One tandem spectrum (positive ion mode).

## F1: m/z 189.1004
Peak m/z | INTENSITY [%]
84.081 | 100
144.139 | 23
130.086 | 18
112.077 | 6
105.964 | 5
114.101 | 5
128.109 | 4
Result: Tentative composition C6H18KN2O2+. This ion alone may not settle the call. It comes off at 0.2 min.
Peaks:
84.081: C5H10N+ loss of CH8KNO2

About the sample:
Source given for the study: food metagenome
MS platform: maXis
Extract: ethanol-water (19:1)
Food category: food_source_plant
Method: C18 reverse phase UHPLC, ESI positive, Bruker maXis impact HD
Setting: solid material, frozen
Material: Pepper_hot_chili_raw
Dataset: GFOP - Food - Beverage - Data set 1
